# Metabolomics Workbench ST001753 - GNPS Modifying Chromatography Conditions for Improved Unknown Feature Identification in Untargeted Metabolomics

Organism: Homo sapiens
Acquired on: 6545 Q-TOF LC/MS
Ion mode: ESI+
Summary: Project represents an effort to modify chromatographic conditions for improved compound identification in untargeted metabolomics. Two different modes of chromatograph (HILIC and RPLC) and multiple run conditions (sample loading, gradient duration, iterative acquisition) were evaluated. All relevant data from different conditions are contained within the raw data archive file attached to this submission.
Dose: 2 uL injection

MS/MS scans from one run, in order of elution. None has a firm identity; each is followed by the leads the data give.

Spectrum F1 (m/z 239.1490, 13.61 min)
45.0341 999 C2H5O+
89.0605 317 C4H9O2+
133.0841 101
84.0787 41
67.0544 36
Annotation?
Tentatively pentaethylene glycol, OCCOCCOCCOCCOCCO or a related isomer (C10H22O6, [M+H]+). The call may need more than this one scan. Estimated probability 0.57.
Ranked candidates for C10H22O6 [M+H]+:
- pentaethylene glycol, OCCOCCOCCOCCOCCO 0.46
- something else 0.54

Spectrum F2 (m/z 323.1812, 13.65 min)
98.0966 999 C6H12N+
100.1125 356 C6H14N+
212.1287 338 C11H18NO3+
161.1296 169
323.1813 140 C13H27N2O7+ precursor
287.1600 131 C13H23N2O5+ loss of 2 H2O
256.1138 116
164.1068 102 C10H14NO+
220.9973 95
194.1153 92
236.0209 92
84.0813 91 C5H10N+
142.0869 83 C7H12NO2+
270.0609 81
134.1193 74
130.0835 72
81.0344 69 C5H5O+
117.1396 66 C6H17N2+
168.1039 61
44.0482 57
305.1681 57
99.1000 54
192.9793 52
144.1013 52 C7H14NO2+
158.0803 49 C7H12NO3+
195.1501 48 C11H19N2O+
153.1364 48
160.0945 47
What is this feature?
Tentative composition C13H27N2O7+. Estimated probability 0.57.

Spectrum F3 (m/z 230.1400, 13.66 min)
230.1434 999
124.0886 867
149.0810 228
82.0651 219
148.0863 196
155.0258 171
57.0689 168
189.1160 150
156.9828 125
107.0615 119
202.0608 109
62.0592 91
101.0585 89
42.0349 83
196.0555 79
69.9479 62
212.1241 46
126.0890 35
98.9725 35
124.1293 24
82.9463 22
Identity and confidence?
Low-mass fragments fit 149.0810 C6H13O4+, 148.0863 C8H10N3+, 82.0651 C5H8N+.

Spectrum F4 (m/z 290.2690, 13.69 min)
242.2487 999 C15H32NO+ loss of CH4O2
290.2700 953 C16H36NO3+ precursor
84.0805 234 C5H10N+
93.0693 232 C7H9+
74.0605 217 C3H8NO+
130.0491 207
98.9750 203
248.1494 178
115.9770 157
158.0113 150
172.9552 144
88.0748 142 C4H10NO+
97.0253 106
42.0346 100 C2H4N+
241.0293 94
56.0506 91
122.0803 87 C4H12NO3+
246.0973 87
99.0349 82
198.9746 72
242.8646 71
45.0342 47 C2H5O+
97.0366 34
160.0591 27
248.1822 24
170.9471 21
What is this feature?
Tentative composition C16H36NO3+. Estimated probability 0.86.
Ranked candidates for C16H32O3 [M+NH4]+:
- 16-hydroxypalmitic acid, O=C(O)CCCCCCCCCCCCCCCO 0.10
- something else 0.90

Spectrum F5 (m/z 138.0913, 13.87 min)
138.0912 999 C8H12NO+ precursor
121.0880 679 C8H11N+•
81.0447 232
94.0710 215
93.0690 173 C7H9+ loss of CH3NO
41.0375 158
96.0436 84 C5H6NO+ loss of C3H6
94.1004 21
79.0549 18
81.0818 15
Which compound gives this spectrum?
Likely formula C8H11NO ([M+H]+, ion C8H12NO+). Estimated probability 0.90.
Ranked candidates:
- CC1=CC=C(C=NO)CC1 as [M+H]+ 0.34
- CC1=CCC(C=NO)=CC1 as [M+H]+ 0.15
- 1-hydroxy-2,4,5-trimethylpyridin-1-ium, Cc1cc(C)[n+](O)cc1C as [M]+ 0.11
- something else 0.40

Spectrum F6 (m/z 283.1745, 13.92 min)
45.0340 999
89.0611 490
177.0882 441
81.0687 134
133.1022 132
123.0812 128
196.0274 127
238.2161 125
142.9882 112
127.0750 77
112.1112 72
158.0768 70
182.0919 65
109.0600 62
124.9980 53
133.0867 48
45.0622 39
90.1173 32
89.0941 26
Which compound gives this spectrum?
Tentative composition C12H27O7+. The call may need more than this one scan.

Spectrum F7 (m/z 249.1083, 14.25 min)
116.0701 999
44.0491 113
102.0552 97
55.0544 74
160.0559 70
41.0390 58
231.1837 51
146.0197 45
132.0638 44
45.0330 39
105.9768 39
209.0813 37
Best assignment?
Formula candidates: C9H17N2O6+ 0.55. The first would be C9H16N2O6 as [M+H]+. If C9H17N2O6+: assigned ions: 116.0701 C5H10NO2+, 102.0552 C4H8NO2+, 55.0544 C4H7+, 44.0491 C2H6N+, 41.0390 C3H5+.

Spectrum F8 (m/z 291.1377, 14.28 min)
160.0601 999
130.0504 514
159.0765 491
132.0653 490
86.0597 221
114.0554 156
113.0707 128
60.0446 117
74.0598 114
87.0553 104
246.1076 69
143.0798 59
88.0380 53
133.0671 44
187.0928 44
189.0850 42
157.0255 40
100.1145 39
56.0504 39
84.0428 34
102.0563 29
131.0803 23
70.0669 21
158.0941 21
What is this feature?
Low-mass fragments fit 159.0765 C6H11N2O3+, 132.0653 C5H10NO3+, 130.0504 C5H8NO3+, 114.0554 C5H8NO2+, 113.0707 C5H9N2O+, 87.0553 C3H7N2O+, 86.0597 C4H8NO+, 74.0598 C3H8NO+, 60.0446 C2H6NO+.

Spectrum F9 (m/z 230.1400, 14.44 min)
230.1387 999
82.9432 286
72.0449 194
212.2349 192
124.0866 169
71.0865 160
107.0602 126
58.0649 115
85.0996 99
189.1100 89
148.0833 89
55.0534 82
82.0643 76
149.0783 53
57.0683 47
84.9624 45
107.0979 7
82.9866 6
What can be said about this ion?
Tentative composition C12H16N5+. The call may need more than this one scan.

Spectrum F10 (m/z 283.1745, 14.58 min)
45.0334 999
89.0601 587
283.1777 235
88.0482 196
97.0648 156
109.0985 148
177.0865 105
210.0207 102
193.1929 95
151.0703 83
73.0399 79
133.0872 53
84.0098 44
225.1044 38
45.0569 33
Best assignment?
Low-mass fragments fit 97.0648 C6H9O+, 89.0601 C4H9O2+, 73.0399 C2H5N2O+, 45.0334 C2H5O+. Formula candidates: C12H27O7+ 0.44.

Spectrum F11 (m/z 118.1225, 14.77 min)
59.0732 999
58.0651 700 C3H8N+ loss of C3H8O
72.0815 187 C4H10N+ loss of C2H6O
44.0499 169 C2H6N+ loss of C4H10O
100.1125 164 C6H14N+ loss of H2O
74.0971 99 C4H12N+ loss of C2H4O
45.0339 92 C2H5O+ loss of C4H11N
118.1207 60
Annotation?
Likely N,N-Diethylethanolamine, CCN(CC)CCO (C6H15NO, [M+H]+). Likely class: Organonitrogen compounds. Estimated probability 0.80.
Ranked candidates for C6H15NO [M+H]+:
- N,N-Diethylethanolamine, CCN(CC)CCO 0.80
- something else 0.20

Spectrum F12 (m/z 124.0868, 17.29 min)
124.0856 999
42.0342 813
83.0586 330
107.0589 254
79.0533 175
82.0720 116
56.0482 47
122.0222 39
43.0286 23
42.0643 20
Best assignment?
Composition C6H10N3+; not identified further. This scan alone may not settle the call.

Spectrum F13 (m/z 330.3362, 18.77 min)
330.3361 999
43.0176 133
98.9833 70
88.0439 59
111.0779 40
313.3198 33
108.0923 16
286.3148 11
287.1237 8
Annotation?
Tentative composition C20H44NO2+.

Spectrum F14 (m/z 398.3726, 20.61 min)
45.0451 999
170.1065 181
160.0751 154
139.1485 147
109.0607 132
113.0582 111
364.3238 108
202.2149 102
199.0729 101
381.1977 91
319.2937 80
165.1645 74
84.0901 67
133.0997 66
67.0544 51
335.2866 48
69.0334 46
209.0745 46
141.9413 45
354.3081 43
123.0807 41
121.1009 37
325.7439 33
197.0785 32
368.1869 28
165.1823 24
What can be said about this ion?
Low-mass fragments fit 139.1485 C10H19+, 67.0544 C5H7+.

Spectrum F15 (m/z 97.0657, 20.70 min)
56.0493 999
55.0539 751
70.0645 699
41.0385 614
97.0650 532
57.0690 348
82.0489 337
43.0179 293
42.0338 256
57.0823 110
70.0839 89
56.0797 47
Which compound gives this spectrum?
Low-mass fragments fit 55.0539 C4H7+, 43.0179 C2H3O+, 41.0385 C3H5+.

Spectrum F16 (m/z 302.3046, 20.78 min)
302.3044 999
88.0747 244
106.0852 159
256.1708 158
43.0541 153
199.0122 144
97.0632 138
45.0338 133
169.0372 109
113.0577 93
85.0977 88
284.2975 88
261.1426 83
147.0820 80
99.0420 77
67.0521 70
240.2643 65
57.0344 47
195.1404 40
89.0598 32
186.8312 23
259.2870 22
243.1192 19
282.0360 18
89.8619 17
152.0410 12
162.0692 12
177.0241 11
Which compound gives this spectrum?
Low-mass fragments fit 89.0598 C4H9O2+, 45.0338 C2H5O+, 43.0541 C3H7+.

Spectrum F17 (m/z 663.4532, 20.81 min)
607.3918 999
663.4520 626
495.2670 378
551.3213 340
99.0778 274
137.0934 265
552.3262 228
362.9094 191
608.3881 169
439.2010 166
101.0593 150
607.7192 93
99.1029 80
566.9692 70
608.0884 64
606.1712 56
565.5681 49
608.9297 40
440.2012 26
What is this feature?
Likely formula C42H63O4P ([M+H]+, ion C42H64O4P+).

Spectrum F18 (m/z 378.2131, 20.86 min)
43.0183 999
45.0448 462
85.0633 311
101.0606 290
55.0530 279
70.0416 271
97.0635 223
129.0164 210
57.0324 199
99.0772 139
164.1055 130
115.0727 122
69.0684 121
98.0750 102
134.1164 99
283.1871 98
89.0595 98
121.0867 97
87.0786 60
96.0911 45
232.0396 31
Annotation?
Low-mass fragments fit 89.0595 C4H9O2+, 43.0183 C2H3O+.

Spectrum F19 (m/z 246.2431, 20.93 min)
246.2421 999 C14H32NO2+ precursor
228.2312 282 C14H30NO+ loss of H2O
88.0750 255 C4H10NO+
110.0948 186
57.0698 159 C4H9+
132.0623 106
106.0845 101
228.1995 69
89.0293 69
43.0543 66 C3H7+
124.0897 49
185.1477 44
173.0171 43
134.0640 14
Annotation?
Likely formula C14H31NO2 ([M+H]+, ion C14H32NO2+). Estimated probability 0.88.
Ranked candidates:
- 2-[decyl(2-hydroxyethyl)amino]ethanol, CCCCCCCCCCN(CCO)CCO as [M+H]+ 0.16
- Myristic acid, CCCCCCCCCCCCCC(=O)O as [M+NH4]+ 0.14
- something else 0.70
